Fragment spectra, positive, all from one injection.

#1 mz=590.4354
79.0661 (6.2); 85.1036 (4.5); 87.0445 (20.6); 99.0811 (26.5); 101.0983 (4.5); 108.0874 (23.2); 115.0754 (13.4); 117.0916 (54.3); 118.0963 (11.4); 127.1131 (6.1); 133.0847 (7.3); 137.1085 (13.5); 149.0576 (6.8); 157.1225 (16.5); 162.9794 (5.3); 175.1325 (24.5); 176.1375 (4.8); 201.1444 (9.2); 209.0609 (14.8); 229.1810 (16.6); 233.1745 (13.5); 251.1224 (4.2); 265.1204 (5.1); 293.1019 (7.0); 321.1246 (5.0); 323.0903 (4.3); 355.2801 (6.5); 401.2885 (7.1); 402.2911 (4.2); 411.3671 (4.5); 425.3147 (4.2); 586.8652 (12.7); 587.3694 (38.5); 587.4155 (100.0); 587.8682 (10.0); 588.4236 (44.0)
Small ions: 137.1085 C8H13N2+, 87.0445 C4H7O2+. No confident formula. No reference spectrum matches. Eluted at 504 s.

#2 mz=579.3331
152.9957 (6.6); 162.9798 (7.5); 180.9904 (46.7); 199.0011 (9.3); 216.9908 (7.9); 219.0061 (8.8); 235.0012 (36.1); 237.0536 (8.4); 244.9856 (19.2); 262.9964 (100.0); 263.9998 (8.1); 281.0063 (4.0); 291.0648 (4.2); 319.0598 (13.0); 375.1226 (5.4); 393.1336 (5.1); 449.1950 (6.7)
Ion C28H52O10P+, likely [M+H]+ of C28H51O10P; structure open. This scan alone may not settle the call. Confidence 0.73. Eluted at 496 s.
Peak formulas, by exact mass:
  m/z 152.9957 C3H6O5P+
  m/z 162.9798 C4H4O5P+
  m/z 180.9904 C4H6O6P+
  m/z 216.9908 C7H6O6P+
  m/z 244.9856 C8H6O7P+
  m/z 393.1336 C16H26O9P+ loss of C12H26O
  m/z 449.1950 C20H34O9P+ loss of C8H18O
Chance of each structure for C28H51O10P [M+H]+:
  CCCCOC(=O)CC(C(=O)OCCCC)P(=O)(OCCCC)C(CC(=O)OCCCC)C(=O)OCCCC (in silico) 0.13
  something else 0.87

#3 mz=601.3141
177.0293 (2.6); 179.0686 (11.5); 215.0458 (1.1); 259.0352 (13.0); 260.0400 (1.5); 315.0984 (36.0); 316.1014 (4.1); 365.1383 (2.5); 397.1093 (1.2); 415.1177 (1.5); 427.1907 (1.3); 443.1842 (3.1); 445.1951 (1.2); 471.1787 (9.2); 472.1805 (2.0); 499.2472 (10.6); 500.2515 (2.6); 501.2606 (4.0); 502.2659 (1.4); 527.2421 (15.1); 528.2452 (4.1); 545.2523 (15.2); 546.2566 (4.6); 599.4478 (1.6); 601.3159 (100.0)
Ion C28H51NaO10P+, likely [M+Na]+ of C28H51O10P; structure open. This scan alone may not settle the call. Confidence 0.79. Eluted at 493 s.
Peak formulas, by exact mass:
  m/z 177.0293 C4H11NaO4P+
  m/z 415.1177 C16H25NaO9P+ loss of C12H26O
  m/z 443.1842 C19H33NaO8P+ loss of C9H18O2
  m/z 471.1787 C20H33NaO9P+ loss of C8H18O
  m/z 527.2421 C24H41NaO9P+ loss of C4H10O
  m/z 545.2523 C24H43NaO10P+ loss of C4H8
  m/z 601.3159 C28H51NaO10P+ (precursor)

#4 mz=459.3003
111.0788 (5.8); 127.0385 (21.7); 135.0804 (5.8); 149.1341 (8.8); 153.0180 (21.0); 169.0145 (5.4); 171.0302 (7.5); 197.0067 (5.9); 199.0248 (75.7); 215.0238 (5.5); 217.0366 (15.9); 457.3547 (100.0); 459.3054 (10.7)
Ion C24H43O8+, likely [M+H]+ of C24H42O8; structure open. Class: Carboxylic acids and derivatives. This scan alone may not settle the call. Confidence 0.79. Eluted at 497 s.
Peak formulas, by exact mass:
  m/z 127.0385 C6H7O3+
  m/z 135.0804 C9H11O+
  m/z 149.1341 C11H17+
  m/z 153.0180 C7H5O4+
  m/z 169.0145 C7H5O5+
  m/z 171.0302 C7H7O5+
  m/z 197.0067 C8H5O6+
  m/z 199.0248 C8H7O6+
  m/z 217.0366 C8H9O7+
Chance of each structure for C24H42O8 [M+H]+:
  tetrabutyl butane-1,2,3,4-tetracarboxylate, CCCCOC(=O)CC(C(=O)OCCCC)C(CC(=O)OCCCC)C(=O)OCCCC 0.27
  tetrakis(2-methylpropyl) butane-1,2,3,4-tetracarboxylate, CC(C)COC(=O)CC(C(=O)OCC(C)C)C(CC(=O)OCC(C)C)C(=O)OCC(C)C 0.09
  tetrabutan-2-yl butane-1,2,3,4-tetracarboxylate, CCC(C)OC(=O)CC(C(=O)OC(C)CC)C(CC(=O)OC(C)CC)C(=O)OC(C)CC 0.03
  something else 0.61

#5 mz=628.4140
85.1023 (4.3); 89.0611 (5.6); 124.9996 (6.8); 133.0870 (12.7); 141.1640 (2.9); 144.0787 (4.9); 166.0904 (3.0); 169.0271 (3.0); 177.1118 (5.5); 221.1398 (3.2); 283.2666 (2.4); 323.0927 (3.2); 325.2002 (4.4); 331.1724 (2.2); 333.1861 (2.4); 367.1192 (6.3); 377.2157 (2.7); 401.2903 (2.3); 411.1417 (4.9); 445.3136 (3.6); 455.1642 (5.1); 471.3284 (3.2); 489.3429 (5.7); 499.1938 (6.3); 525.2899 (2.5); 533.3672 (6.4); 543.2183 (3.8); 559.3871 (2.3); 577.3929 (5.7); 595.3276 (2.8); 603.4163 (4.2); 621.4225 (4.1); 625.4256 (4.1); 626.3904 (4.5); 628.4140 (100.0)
Small ions: 141.1640 C10H21+, 89.0611 C4H9O2+, 85.1023 C6H13+. Possible markers: 89.0611 (polyethylene glycol unit). No confident formula. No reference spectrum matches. Eluted at 507 s.

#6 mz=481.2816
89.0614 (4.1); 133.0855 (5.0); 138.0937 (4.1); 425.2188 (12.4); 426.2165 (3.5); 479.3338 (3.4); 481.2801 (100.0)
Ion formula probably C32H37N2O2+. This scan alone may not settle the call. Confidence 0.70. Eluted at 495 s.
Peak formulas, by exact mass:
  m/z 425.2188 C28H29N2O2+ loss of C4H8
Chance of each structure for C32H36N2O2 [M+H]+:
  4-[4-(4-butoxyanilino)phenyl]-N-(4-butoxyphenyl)aniline, CCCCOc1ccc(Nc2ccc(-c3ccc(Nc4ccc(OCCCC)cc4)cc3)cc2)cc1 0.06
  CCCCn1c2cc3c(=O)c4c(C)cc(C)cc4n(CCCC)c3cc2c(=O)c2c(C)cc(C)cc21 0.05
  2,5,9-tributyl-12H-quinolino[2,3-b]acridine-7,14-dione, CCCCc1ccc2[nH]c3cc4c(=O)c5cc(CCCC)ccc5n(CCCC)c4cc3c(=O)c2c1 0.03
  something else 0.86

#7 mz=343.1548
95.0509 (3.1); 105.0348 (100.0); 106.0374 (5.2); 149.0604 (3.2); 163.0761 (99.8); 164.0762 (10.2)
Tentatively Di(propylene glycol) dibenzoate, CC(COCC(C)OC(=O)c1ccccc1)OC(=O)c1ccccc1 (C20H22O5, [M+H]+). Class: Benzene and substituted derivatives. Confidence 0.61. Eluted at 494 s.
Peak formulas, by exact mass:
  m/z 105.0348 C7H5O+
  m/z 163.0761 C10H11O2+ loss of C10H12O3
Chance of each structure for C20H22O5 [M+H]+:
  Di(propylene glycol) dibenzoate, CC(COCC(C)OC(=O)c1ccccc1)OC(=O)c1ccccc1 0.61
  2-(2-benzoyloxypropoxy)propyl benzoate, CC(COC(=O)c1ccccc1)OCC(C)OC(=O)c1ccccc1 0.11
  3-(3-benzoyloxypropoxy)propyl benzoate, O=C(OCCCOCCCOC(=O)c1ccccc1)c1ccccc1 0.10
  2-(1-benzoyloxypropan-2-yloxy)propyl benzoate, CC(COC(=O)c1ccccc1)OC(C)COC(=O)c1ccccc1 0.09
  something else 0.09

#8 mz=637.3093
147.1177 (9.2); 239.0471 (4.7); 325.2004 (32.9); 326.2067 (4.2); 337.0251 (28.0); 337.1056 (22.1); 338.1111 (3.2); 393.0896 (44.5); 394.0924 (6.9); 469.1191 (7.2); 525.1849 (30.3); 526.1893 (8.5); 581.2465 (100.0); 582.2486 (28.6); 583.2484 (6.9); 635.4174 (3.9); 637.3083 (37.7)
Neutral losses: C4H8 to 581.2465. Candidate ion formulas, none certain: C29H49O15+ (94% of fragment height). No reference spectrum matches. Eluted at 499 s.

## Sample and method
Species: Homo sapiens
Acquired on: maXis
Preparation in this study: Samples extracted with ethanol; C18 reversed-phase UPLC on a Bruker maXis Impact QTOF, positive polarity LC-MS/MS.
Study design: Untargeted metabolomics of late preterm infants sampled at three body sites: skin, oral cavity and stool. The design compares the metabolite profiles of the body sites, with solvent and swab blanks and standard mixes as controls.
Clinical group: healthy late preterm infant
Method: C18 RP-UPLC maXis Impact positive mode
Material: oral cavity swab
Accession: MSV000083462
